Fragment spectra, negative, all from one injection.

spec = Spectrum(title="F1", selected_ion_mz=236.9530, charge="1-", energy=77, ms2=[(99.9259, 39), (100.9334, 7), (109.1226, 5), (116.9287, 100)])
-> Reads as inorganic or metal-containing ion. A better scan would help confirm this. (p = 0.78). RT = 18.3 min

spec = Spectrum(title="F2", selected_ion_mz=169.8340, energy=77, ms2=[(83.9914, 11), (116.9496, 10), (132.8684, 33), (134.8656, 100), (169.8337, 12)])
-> Reads as inorganic or metal-containing ion. A better scan would help confirm this. (p = 0.78). RT = 18.3 min

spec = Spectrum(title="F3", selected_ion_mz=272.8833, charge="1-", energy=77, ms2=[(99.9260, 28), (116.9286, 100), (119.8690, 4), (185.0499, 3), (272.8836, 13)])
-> Reads as inorganic or metal-containing ion. (p = 0.65). RT = 18.2 min

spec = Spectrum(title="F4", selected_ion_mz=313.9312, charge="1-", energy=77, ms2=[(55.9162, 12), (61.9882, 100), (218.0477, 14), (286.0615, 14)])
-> Reads as inorganic or metal-containing ion. A better scan would help confirm this. (p = 0.78). RT = 18.2 min

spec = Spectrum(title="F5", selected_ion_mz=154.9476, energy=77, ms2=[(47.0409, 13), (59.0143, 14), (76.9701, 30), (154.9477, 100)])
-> Tentative composition C2H3O4S2-. A better scan would help confirm this. (p = 0.82) The spectrum may be mixed. RT = 18.2 min.
Annotated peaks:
59.0143 C2H3O2-
76.9701 CHO2S-
154.9477 precursor

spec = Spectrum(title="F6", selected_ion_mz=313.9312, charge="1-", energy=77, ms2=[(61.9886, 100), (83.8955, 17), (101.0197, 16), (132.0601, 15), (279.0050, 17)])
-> Reads as inorganic or metal-containing ion. A better scan would help confirm this. (p = 0.78). RT = 18.3 min

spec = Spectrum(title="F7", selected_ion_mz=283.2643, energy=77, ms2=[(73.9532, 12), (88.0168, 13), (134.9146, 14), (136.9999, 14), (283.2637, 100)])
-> Tentative composition C18H35O2-. RT = 18.3 min

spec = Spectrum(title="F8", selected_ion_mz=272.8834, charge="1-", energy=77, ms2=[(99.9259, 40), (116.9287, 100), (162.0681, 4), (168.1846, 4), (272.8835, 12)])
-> Reads as inorganic or metal-containing ion. (p = 0.65). RT = 18.2 min

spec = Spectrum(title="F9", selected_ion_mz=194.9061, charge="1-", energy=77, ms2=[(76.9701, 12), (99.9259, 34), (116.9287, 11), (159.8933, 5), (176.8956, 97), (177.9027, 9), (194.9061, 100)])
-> Reads as inorganic or metal-containing ion. (p = 0.80). RT = 18.2 min

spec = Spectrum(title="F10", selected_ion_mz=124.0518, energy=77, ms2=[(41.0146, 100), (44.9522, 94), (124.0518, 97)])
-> Likely formula C5H7N3O ([M-H]-, ion C5H6N3O-). A better scan would help confirm this. (p = 0.90) The spectrum may be mixed. RT = 18.3 min

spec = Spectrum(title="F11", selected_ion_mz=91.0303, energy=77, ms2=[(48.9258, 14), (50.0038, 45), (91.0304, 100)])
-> Likely formula C5H4N2 ([M-H]-, ion C5H3N2-). A better scan would help confirm this. (p = 0.88). RT = 18.2 min.
Chance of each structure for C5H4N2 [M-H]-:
Pyrrole-2-carbonitrile, N#Cc1ccc[nH]1: 36%
1H-pyrrole-3-carbonitrile, N#Cc1cc[nH]c1: 7%
not listed: 57%
Annotated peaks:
50.0038 C3N-
91.0304 precursor

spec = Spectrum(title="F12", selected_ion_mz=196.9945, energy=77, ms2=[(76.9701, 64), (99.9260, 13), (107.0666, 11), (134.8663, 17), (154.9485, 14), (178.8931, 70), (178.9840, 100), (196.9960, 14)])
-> Reads as inorganic or metal-containing ion. (p = 0.80). RT = 18.3 min

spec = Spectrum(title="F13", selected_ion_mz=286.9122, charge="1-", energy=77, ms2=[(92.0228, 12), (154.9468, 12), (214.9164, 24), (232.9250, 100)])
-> Reads as inorganic or metal-containing ion. A better scan would help confirm this. (p = 0.78). RT = 18.2 min

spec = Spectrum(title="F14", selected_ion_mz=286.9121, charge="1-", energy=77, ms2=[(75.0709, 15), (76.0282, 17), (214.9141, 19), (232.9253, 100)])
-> Reads as inorganic or metal-containing ion. (p = 0.65). RT = 18.3 min

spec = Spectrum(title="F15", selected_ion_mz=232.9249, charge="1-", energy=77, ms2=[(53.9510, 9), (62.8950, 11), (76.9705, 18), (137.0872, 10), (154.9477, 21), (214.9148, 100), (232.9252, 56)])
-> Reads as inorganic or metal-containing ion. (p = 0.80). RT = 18.2 min

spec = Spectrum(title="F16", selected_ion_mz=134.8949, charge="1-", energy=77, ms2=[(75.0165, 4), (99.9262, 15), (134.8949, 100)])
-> Reads as inorganic or metal-containing ion. A better scan would help confirm this. (p = 0.78). RT = 18.2 min

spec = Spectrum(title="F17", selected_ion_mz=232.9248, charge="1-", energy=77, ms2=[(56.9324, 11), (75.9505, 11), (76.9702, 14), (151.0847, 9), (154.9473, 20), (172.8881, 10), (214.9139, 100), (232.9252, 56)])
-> Reads as inorganic or metal-containing ion. (p = 0.80). RT = 18.3 min

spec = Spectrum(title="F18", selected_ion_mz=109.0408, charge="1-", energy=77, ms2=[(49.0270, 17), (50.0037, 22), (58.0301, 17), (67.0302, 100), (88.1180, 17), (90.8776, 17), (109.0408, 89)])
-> Likely formula C5H6N2O ([M-H]-, ion C5H5N2O-). A better scan would help confirm this. (p = 0.91). RT = 18.3 min.
Chance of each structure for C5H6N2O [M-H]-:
1-Acetylimidazole, CC(=O)n1ccnc1: 29%
1-(1H-imidazol-5-yl)ethanone, CC(=O)c1cnc[nH]1: 10%
1-(1H-imidazol-2-yl)ethanone, CC(=O)c1ncc[nH]1: 6%
1-(1H-pyrazol-5-yl)ethanone, CC(=O)c1ccn[nH]1: 4%
not listed: 51%
Annotated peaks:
50.0037 C3N-
67.0302 C3H3N2-
109.0408 precursor

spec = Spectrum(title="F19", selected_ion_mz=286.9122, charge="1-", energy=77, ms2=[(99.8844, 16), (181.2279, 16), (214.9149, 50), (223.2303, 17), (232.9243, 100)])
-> Reads as inorganic or metal-containing ion. (p = 0.65). RT = 18.2 min

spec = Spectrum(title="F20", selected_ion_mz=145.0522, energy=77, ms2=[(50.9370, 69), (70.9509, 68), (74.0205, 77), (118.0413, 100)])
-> Likely formula C7H6N4 ([M-H]-, ion C7H5N4-). Much of the strong signal is not assigned to this ion. RT = 18.3 min

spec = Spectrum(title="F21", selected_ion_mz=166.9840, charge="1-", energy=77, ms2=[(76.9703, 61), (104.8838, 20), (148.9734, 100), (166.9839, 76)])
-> Tentative composition C4H7O3S2-. A better scan would help confirm this. (p = 0.88). RT = 18.2 min.
Chance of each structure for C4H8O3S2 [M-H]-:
2,3-bis(sulfanyl)oxolane-2,4-diol, OC1COC(O)(S)C1S: 5%
CSS(=O)(=O)C=CCO (in silico): 4%
2-hydroxy-2-(2-sulfanylethylsulfanyl)acetic acid, O=C(O)C(O)SCCS: 3%
not listed: 88%
Annotated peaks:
76.9703 CHO2S-
148.9734 C4H5O2S2-
166.9839 precursor

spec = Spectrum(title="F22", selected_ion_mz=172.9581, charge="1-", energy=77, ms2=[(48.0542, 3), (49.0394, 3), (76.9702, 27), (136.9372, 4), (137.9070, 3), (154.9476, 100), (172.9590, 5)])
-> Tentative composition C2H5O5S2-. A better scan would help confirm this. (p = 0.77). RT = 18.2 min.
Annotated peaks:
76.9702 CHO2S-
136.9372 C2HO3S2-
154.9476 C2H3O4S2-
172.9590 precursor

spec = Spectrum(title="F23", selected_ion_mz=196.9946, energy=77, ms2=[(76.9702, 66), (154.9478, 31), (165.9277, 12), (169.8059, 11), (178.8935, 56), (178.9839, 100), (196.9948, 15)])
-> Reads as inorganic or metal-containing ion. (p = 0.80). RT = 18.2 min

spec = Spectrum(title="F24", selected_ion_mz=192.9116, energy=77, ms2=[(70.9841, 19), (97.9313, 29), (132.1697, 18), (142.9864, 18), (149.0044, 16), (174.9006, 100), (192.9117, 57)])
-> Reads as inorganic or metal-containing ion. (p = 0.65). RT = 18.3 min

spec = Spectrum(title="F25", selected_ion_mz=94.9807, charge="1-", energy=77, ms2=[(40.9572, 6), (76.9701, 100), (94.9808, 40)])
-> Composition CH3O3S-; not identified further. A better scan would help confirm this. (p = 0.98). RT = 18.2 min.
Chance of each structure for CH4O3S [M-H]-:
Methanesulfonic acid, CS(=O)(=O)O: 26%
C=S(=O)(O)O: 6%
hydroxymethanesulfinic acid, O=S(O)CO: 3%
not listed: 65%
Annotated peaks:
76.9701 CHO2S-
94.9808 precursor

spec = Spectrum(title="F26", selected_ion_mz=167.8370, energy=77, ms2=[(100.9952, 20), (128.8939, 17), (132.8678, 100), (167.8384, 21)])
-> Reads as inorganic or metal-containing ion. A better scan would help confirm this. (p = 0.78). RT = 18.2 min

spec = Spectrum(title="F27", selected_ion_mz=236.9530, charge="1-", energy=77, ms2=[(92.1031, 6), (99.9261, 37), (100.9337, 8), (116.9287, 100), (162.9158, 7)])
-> Reads as inorganic or metal-containing ion. A better scan would help confirm this. (p = 0.78). RT = 18.2 min

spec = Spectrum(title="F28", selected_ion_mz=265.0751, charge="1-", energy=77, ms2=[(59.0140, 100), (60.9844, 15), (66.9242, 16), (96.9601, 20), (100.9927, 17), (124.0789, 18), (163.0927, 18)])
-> Composition C10H17O6S-; not identified further. A better scan would help confirm this. (p = 0.90). RT = 18.2 min.
Annotated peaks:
59.0140 C2H3O2-
96.9601 HO4S-

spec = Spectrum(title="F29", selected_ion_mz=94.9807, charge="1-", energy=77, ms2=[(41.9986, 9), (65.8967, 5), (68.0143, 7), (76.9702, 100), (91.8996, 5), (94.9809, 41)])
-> Composition CH3O3S-; not identified further. A better scan would help confirm this. (p = 0.98). RT = 18.3 min.
Chance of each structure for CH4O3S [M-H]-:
Methanesulfonic acid, CS(=O)(=O)O: 26%
C=S(=O)(O)O: 6%
hydroxymethanesulfinic acid, O=S(O)CO: 3%
not listed: 65%
Annotated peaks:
76.9702 CHO2S-
94.9809 precursor

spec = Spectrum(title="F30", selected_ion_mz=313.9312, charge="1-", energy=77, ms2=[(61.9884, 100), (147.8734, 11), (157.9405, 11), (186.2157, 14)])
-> Reads as inorganic or metal-containing ion. A better scan would help confirm this. (p = 0.78). RT = 18.2 min

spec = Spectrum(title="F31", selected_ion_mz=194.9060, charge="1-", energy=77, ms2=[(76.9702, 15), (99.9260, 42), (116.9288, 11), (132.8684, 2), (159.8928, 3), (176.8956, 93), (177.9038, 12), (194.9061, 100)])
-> Reads as inorganic or metal-containing ion. (p = 0.80). RT = 18.3 min

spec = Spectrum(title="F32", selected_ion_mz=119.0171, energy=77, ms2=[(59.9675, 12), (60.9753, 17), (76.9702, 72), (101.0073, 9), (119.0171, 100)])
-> Tentative composition C4H7O2S-. Class: Sulfonyls. (p = 0.51). RT = 18.3 min.
Annotated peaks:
60.9753 CHOS-
76.9702 CHO2S-
101.0073 C4H5OS-
119.0171 precursor

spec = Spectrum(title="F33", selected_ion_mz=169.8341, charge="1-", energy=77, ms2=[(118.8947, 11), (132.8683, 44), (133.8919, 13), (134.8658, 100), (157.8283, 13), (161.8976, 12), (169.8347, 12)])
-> Reads as inorganic or metal-containing ion. (p = 0.65). RT = 18.2 min

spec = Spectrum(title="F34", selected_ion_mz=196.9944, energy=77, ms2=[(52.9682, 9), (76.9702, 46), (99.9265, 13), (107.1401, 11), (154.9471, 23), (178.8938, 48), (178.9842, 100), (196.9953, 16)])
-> Reads as inorganic or metal-containing ion. (p = 0.80). RT = 18.2 min

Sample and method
Source: Escherichia coli
Mass spectrometer: Thermo Orbitrap Exploris 240
Sample metadata: strain: clinical isolate; material: bacterial cell pellet; time: 0 h; dose: 4x MIC
Title: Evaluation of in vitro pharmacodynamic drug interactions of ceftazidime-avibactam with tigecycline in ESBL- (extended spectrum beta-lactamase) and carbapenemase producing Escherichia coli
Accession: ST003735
